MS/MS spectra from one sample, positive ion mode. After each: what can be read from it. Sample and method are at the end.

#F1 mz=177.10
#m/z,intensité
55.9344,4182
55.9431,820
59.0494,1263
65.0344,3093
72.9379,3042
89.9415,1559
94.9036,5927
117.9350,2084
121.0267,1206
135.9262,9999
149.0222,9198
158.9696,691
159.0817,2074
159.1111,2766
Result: Reads as inorganic or metal-containing ion. This scan alone may not settle the call. (p = 0.78). Retention 8.9 min.

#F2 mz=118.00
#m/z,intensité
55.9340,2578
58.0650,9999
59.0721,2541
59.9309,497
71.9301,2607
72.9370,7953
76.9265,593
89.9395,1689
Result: Reads as inorganic or metal-containing ion. (p = 0.80). Retention 8.9 min.

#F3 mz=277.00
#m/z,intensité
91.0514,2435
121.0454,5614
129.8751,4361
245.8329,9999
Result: Reads as inorganic or metal-containing ion. This scan alone may not settle the call. (p = 0.78). Retention 8.9 min.

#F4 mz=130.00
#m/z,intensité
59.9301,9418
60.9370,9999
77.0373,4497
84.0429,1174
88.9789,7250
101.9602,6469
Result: Reads as inorganic or metal-containing ion. (p = 0.80). Retention 8.9 min.

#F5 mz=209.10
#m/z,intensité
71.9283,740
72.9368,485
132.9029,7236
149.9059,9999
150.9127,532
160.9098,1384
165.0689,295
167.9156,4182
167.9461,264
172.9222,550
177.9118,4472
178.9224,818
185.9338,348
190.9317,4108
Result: Reads as inorganic or metal-containing ion. (p = 0.80). Retention 8.9 min.

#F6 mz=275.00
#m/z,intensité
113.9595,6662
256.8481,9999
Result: Reads as inorganic or metal-containing ion. This scan alone may not settle the call. (p = 0.78). Retention 8.9 min.

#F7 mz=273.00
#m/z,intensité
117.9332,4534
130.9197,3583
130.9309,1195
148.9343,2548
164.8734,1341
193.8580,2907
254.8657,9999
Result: Reads as inorganic or metal-containing ion. This scan alone may not settle the call. (p = 0.78). Retention 8.9 min.

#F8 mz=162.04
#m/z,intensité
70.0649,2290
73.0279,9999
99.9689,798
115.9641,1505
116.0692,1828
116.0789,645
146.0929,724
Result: Unknown. Retention 8.9 min.

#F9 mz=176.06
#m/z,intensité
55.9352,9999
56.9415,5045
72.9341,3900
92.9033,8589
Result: Reads as inorganic or metal-containing ion. This scan alone may not settle the call. (p = 0.78). Retention 8.9 min.

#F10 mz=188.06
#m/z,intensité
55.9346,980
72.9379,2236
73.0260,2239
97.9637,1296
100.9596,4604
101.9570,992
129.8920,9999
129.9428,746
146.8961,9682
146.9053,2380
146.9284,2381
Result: Reads as inorganic or metal-containing ion. (p = 0.80). Retention 8.9 min.

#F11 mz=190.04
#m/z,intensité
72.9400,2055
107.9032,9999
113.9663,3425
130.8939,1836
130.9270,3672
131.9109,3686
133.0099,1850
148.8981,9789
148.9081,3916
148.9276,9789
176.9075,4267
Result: Reads as inorganic or metal-containing ion. This scan alone may not settle the call. (p = 0.78). Retention 8.9 min.

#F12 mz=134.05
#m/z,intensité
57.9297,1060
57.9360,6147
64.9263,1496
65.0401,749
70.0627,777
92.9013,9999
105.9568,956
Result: Reads as inorganic or metal-containing ion. (p = 0.80). Retention 8.9 min.

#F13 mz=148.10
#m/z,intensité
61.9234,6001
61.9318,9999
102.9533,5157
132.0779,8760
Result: Reads as inorganic or metal-containing ion. This scan alone may not settle the call. (p = 0.78). Retention 8.9 min.

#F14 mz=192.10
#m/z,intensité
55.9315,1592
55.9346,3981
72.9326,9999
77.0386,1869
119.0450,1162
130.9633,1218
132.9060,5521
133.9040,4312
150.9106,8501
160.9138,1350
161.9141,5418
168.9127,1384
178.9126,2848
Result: Reads as inorganic or metal-containing ion. (p = 0.80). Retention 8.9 min.

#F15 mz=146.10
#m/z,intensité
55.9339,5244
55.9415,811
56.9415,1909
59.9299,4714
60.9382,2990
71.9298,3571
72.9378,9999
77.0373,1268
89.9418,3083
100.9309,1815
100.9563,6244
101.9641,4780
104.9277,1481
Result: Reads as inorganic or metal-containing ion. (p = 0.80) The spectrum may be mixed. Retention 8.9 min.

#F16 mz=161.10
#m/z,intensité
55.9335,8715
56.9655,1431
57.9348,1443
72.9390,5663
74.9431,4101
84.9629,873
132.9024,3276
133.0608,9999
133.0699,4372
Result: Reads as inorganic or metal-containing ion. This scan alone may not settle the call. (p = 0.78). Retention 8.9 min.

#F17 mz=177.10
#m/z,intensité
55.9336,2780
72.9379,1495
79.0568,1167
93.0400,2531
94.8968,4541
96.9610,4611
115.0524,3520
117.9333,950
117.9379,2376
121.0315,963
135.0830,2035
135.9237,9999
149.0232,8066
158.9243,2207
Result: Reads as inorganic or metal-containing ion. This scan alone may not settle the call. (p = 0.78) The spectrum may be mixed. Retention 8.9 min.

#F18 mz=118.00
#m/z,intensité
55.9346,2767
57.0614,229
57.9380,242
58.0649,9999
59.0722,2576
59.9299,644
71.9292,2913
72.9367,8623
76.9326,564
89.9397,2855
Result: Reads as inorganic or metal-containing ion. (p = 0.80). Retention 8.9 min.

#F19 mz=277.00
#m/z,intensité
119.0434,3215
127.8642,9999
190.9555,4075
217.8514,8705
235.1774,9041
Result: Reads as inorganic or metal-containing ion. This scan alone may not settle the call. (p = 0.78). Retention 8.9 min.

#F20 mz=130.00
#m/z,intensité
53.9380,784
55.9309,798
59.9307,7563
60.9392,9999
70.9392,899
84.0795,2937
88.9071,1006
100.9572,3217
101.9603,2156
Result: Reads as inorganic or metal-containing ion. (p = 0.80). Retention 8.9 min.

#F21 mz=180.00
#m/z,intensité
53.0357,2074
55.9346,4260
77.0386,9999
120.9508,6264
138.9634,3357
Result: Reads as inorganic or metal-containing ion. This scan alone may not settle the call. (p = 0.78). Retention 8.9 min.

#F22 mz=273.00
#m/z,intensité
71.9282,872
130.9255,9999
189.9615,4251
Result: Reads as inorganic or metal-containing ion. This scan alone may not settle the call. (p = 0.78). Retention 8.9 min.

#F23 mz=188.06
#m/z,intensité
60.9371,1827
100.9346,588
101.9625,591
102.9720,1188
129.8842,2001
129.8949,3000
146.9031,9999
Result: Reads as inorganic or metal-containing ion. This scan alone may not settle the call. (p = 0.78). Retention 8.9 min.

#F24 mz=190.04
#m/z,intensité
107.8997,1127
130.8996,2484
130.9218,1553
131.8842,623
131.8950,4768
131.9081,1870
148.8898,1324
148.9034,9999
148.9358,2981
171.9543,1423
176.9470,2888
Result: Reads as inorganic or metal-containing ion. This scan alone may not settle the call. (p = 0.78). Retention 8.9 min.

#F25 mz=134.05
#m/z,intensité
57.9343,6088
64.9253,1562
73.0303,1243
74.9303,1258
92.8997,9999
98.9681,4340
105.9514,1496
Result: Reads as inorganic or metal-containing ion. (p = 0.80). Retention 8.9 min.

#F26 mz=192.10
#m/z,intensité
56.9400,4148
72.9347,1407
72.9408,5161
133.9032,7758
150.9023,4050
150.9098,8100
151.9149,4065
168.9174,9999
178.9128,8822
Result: Reads as inorganic or metal-containing ion. This scan alone may not settle the call. (p = 0.78). Retention 9.0 min.

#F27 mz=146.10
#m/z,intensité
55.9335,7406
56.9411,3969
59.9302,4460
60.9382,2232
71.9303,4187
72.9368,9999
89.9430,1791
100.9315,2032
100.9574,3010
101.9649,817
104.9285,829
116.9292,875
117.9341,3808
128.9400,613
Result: Reads as inorganic or metal-containing ion. (p = 0.80). Retention 9.0 min.

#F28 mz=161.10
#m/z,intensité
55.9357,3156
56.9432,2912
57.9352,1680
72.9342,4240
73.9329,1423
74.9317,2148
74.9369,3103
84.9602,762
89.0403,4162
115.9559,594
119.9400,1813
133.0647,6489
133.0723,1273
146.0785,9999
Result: Reads as inorganic or metal-containing ion. This scan alone may not settle the call. (p = 0.78). Retention 9.0 min.

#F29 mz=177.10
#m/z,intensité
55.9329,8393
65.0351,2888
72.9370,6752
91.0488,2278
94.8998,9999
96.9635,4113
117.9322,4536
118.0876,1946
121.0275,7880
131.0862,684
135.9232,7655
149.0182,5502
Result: Reads as inorganic or metal-containing ion. (p = 0.80). Retention 9.0 min.

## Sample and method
MS platform: ABI Sciex 5600 TripleTOF
This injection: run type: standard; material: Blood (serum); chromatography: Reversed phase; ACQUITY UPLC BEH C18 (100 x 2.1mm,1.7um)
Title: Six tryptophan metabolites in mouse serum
